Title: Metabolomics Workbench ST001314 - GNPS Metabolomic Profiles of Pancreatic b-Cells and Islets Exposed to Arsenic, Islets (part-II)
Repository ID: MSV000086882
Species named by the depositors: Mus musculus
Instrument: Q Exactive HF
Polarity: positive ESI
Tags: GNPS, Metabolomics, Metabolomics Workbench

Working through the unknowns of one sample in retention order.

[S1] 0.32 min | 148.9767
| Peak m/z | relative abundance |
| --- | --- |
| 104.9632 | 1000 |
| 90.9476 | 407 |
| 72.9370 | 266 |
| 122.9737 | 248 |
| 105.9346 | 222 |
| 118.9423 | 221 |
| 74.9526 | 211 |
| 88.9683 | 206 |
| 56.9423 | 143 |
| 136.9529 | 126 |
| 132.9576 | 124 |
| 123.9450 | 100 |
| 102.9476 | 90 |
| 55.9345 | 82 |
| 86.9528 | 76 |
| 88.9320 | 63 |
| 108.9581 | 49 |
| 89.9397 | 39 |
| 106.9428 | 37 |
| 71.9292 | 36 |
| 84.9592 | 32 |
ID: Reads as inorganic or metal-containing ion.

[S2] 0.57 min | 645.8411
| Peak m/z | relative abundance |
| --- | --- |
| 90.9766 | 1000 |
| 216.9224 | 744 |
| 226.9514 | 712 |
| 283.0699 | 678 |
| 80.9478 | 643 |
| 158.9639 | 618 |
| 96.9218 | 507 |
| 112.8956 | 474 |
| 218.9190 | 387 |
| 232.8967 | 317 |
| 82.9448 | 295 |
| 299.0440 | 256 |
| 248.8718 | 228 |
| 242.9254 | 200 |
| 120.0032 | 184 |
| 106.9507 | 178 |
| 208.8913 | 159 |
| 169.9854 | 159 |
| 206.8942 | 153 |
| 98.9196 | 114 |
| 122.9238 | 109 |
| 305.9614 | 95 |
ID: Reads as inorganic or metal-containing ion.

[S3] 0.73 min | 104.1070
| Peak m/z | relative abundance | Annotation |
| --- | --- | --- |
| 104.1069 | 1000 | C5H14NO+ (precursor) |
| 60.0810 | 101 | C3H10N+ (C2H4O lost) |
| 73.0648 | 100 | C4H9O+ (CH5N lost) |
| 58.0654 | 51 | C3H8N+ (C2H6O lost) |
| 87.0439 | 47 |  |
| 55.0544 | 35 | C4H7+ (CH7NO lost) |
| 86.9926 | 22 |  |
| 72.9370 | 22 |  |
| 86.0599 | 19 |  |
| 85.9631 | 12 |  |
| 61.0399 | 10 |  |
| 68.9821 | 10 |  |
| 90.9474 | 7 |  |
| 69.0334 | 7 |  |
| 62.0604 | 6 | C2H8NO+ (C3H6 lost) |
| 86.0961 | 6 | C5H12N+ (H2O lost) |
ID: Tentatively Choline, C[N+](C)(C)CCO (C5H14NO, [M]+).
Structure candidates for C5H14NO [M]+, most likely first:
0.53 Choline, C[N+](C)(C)CCO
0.47 not listed

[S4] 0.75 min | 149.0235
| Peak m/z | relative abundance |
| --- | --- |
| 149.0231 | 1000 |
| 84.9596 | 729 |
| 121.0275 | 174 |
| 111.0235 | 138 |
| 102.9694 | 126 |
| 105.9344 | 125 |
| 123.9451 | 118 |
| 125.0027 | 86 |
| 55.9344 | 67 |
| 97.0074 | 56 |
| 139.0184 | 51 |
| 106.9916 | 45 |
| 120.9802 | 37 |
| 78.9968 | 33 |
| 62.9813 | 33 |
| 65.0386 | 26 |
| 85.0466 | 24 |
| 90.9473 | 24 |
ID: Reads as inorganic or metal-containing ion. A better scan would help confirm this.

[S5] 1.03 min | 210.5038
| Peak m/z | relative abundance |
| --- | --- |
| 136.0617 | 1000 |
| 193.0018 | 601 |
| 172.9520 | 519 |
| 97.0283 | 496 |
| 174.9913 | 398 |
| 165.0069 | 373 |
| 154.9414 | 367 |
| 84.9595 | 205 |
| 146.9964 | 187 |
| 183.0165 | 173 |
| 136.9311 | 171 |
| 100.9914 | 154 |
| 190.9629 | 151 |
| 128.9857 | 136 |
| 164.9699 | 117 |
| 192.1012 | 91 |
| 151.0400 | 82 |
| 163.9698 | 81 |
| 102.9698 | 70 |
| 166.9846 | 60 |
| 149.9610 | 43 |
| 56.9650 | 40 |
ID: Unknown.

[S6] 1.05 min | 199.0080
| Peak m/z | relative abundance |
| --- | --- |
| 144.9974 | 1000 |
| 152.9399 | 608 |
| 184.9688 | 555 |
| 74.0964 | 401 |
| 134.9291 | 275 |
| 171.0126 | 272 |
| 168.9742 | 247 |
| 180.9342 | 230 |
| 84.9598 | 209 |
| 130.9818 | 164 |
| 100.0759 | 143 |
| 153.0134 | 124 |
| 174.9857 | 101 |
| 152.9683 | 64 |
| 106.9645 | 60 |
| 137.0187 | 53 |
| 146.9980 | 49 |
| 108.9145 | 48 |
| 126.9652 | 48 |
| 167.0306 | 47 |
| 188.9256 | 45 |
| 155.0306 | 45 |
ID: Precursor loses CO to 171.0126.

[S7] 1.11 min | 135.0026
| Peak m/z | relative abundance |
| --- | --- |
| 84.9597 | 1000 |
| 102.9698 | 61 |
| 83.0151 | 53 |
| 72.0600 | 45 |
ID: Reads as inorganic or metal-containing ion.

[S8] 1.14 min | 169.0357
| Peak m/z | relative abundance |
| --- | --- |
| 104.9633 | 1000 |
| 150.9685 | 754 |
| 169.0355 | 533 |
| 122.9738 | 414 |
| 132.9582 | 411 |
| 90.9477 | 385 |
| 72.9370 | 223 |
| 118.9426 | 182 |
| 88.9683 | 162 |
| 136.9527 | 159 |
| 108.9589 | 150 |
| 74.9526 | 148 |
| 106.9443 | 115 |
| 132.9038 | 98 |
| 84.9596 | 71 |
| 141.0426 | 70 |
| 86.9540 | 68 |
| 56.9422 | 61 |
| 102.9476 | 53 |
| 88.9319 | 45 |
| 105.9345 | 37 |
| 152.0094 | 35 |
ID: Reads as inorganic or metal-containing ion.

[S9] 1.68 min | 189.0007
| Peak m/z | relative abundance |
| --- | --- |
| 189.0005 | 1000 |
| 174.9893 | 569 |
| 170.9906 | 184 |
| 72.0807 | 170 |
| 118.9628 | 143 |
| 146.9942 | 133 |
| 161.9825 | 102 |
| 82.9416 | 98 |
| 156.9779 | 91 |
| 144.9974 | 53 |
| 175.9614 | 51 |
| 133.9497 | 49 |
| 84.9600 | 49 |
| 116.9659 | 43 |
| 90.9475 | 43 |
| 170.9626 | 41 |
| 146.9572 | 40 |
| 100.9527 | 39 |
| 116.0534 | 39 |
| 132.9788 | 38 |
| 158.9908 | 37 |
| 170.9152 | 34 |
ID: Precursor loses H2O to 170.9906.

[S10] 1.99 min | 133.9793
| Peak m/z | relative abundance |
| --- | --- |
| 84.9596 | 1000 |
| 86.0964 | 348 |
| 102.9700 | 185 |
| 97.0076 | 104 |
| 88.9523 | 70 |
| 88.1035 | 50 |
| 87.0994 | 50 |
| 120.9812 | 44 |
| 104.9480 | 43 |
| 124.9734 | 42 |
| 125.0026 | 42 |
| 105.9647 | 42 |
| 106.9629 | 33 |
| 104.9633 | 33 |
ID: Reads as inorganic or metal-containing ion.

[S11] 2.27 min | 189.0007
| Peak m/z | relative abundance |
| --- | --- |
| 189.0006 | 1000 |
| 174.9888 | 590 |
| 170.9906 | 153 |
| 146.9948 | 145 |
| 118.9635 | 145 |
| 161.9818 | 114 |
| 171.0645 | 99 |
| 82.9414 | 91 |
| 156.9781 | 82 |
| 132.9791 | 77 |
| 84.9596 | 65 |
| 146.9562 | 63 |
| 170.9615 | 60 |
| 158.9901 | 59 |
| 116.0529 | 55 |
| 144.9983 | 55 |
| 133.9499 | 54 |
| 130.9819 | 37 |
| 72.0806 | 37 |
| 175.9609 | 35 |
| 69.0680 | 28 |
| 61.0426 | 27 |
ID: Precursor loses H2O to 170.9906.

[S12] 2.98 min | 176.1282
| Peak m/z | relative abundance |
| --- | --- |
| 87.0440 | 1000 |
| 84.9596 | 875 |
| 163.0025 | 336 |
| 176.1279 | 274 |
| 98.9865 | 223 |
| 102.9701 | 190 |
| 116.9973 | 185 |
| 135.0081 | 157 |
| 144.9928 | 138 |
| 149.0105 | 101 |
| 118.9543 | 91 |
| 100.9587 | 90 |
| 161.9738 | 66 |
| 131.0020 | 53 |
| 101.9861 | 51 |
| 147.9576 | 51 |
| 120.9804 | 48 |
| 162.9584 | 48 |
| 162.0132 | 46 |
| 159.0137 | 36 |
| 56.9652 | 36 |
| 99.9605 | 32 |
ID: Tentative composition C8H18NO3+. Much of the strong signal is not assigned to this ion.

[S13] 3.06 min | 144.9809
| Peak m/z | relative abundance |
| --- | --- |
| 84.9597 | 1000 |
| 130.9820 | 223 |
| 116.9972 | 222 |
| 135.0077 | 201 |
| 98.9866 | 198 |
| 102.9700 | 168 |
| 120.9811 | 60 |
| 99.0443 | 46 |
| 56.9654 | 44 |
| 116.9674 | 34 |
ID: Reads as inorganic or metal-containing ion.

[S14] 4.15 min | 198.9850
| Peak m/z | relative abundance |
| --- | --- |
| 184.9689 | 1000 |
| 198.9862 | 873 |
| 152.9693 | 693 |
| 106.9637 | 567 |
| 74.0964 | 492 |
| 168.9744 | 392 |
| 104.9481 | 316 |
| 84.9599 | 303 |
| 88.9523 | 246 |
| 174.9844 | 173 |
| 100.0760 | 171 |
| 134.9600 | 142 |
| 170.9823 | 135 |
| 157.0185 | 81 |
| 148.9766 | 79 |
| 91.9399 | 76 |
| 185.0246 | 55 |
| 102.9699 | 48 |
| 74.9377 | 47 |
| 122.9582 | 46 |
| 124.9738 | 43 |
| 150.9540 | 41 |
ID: Reads as inorganic or metal-containing ion.

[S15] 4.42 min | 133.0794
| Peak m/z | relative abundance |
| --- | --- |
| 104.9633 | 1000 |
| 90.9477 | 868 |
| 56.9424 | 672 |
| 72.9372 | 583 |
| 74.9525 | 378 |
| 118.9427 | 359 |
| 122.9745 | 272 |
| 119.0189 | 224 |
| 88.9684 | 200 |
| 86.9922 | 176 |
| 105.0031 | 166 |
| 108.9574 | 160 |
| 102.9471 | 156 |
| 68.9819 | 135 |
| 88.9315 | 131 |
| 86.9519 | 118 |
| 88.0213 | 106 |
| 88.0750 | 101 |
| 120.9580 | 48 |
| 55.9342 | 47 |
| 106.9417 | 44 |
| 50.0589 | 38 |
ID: Reads as inorganic or metal-containing ion.
